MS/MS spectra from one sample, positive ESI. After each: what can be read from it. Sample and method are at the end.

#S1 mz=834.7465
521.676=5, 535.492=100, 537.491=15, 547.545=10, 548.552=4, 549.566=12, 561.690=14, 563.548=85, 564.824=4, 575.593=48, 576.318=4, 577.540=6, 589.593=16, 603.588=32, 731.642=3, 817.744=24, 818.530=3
Best ion formula, uncertain: C52H100NO6+. It comes off at 69.9 min.

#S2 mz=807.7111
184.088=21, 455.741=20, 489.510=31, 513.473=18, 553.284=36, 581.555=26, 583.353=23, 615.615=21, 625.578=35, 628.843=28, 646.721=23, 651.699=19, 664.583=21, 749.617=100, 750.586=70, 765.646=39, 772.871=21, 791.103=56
Ion formula C49H95N2O6+; adduct and structure open. This ion alone may not settle the call. Much of the strong signal is not assigned to this ion. It comes off at 68.6 min.

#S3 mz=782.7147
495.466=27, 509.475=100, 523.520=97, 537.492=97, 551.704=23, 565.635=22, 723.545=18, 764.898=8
Ion formula C48H96NO6+; adduct and structure open. A better scan would help confirm this. It comes off at 69.8 min.

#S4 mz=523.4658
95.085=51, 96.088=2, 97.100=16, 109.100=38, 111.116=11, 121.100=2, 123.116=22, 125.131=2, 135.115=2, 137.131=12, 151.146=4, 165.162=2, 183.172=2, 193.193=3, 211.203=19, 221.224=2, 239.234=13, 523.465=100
Best ion formula, uncertain: C33H63O4+. It comes off at 69.5 min.
Peak formulas, by exact mass: 523.465 C33H63O4+ (precursor) | 239.234 C16H31O+ | 221.224 C16H29+ | 211.203 C14H27O+ | 193.193 C14H25+ | 183.172 C12H23O+ | 151.146 C11H19+ | 137.131 C10H17+ | 125.131 C9H17+ | 123.116 C9H15+ | 121.100 C9H13+ | 111.116 C8H15+ | 109.100 C8H13+ | 97.100 C7H13+ | 95.085 C7H11+

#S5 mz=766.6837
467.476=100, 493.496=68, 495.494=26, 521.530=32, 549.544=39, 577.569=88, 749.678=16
Ion formula C47H92NO6+; adduct and structure open. A better scan would help confirm this. It comes off at 68.6 min.

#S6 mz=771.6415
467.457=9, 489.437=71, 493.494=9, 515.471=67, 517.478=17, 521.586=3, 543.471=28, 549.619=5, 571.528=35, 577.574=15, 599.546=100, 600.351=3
Best ion formula, uncertain: C47H88NaO6+. This ion alone may not settle the call. It comes off at 68.6 min.

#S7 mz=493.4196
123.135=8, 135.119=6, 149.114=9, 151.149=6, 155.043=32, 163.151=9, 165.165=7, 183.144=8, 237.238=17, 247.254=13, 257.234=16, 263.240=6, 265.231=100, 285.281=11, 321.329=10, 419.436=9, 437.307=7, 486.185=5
Ion formula C31H57O4+; adduct and structure open. A better scan would help confirm this. Much of the strong signal is not assigned to this ion. It comes off at 70.2 min.

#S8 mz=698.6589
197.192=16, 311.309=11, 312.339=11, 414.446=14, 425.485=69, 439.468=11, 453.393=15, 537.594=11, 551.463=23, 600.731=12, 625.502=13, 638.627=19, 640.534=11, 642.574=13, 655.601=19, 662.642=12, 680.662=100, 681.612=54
Best ion formula, uncertain: C43H88NO5+. It comes off at 69.1 min.

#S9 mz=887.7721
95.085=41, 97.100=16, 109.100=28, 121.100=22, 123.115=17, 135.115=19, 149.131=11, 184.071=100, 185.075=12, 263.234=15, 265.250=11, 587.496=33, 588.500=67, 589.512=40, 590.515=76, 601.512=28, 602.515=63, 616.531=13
Fragments with one fitting formula: 149.131 C11H17+, 135.115 C10H15+, 123.115 C9H15+, 121.100 C9H13+, 109.100 C8H13+, 97.100 C7H13+, 95.085 C7H11+. It comes off at 70.1 min.

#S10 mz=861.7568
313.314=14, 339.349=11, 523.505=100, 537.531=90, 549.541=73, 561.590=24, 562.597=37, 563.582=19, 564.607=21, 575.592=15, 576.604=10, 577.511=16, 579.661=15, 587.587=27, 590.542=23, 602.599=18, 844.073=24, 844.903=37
Best ion formula, uncertain: C53H101N2O6+. This ion alone may not settle the call. It comes off at 69.9 min.
Peak formulas, by exact mass: 563.582 C37H75N2O+ | 561.590 C39H77O+ | 537.531 C34H69N2O2+ | 523.505 C37H65N+•

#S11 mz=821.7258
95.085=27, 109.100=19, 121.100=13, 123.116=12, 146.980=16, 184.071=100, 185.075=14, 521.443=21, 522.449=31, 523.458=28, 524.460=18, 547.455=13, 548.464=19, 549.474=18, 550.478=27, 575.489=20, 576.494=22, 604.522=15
Fragments with one fitting formula: 123.116 C9H15+, 121.100 C9H13+, 109.100 C8H13+, 95.085 C7H11+. It comes off at 69.0 min.

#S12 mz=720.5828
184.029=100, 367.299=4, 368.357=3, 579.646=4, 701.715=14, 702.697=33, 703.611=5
Best ion formula, uncertain: C40H83NO7P+. It comes off at 69.2 min.

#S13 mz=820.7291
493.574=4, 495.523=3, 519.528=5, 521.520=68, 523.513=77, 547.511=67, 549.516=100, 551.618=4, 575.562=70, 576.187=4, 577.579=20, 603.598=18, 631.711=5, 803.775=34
Ion formula C51H98NO6+; adduct and structure open. A better scan would help confirm this. It comes off at 69.8 min.

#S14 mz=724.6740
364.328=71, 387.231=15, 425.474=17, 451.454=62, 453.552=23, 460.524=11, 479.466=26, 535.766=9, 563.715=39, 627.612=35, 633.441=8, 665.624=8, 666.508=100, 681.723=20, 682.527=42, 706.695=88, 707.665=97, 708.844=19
Best ion formula, uncertain: C45H90NO5+. Much of the strong signal is not assigned to this ion. It comes off at 69.2 min.

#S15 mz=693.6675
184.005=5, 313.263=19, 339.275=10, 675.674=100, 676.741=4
Best ion formula, uncertain: C45H89O4+. A better scan would help confirm this. Much of the strong signal is not assigned to this ion. It comes off at 69.3 min.

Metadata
Organism or sample type: Homo sapiens
Instrument: LTQ Orbitrap Velos
Strain: Calu-3
Treatment: pandemic H1N1 influenza virus (Cal04)
Extract: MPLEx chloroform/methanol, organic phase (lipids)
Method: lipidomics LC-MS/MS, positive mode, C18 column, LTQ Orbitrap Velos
Time: 12 h
Material: cultured lung cells, lipid extract
Data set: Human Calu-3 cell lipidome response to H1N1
Keywords: omics, lipidomics, H7N9
Accession: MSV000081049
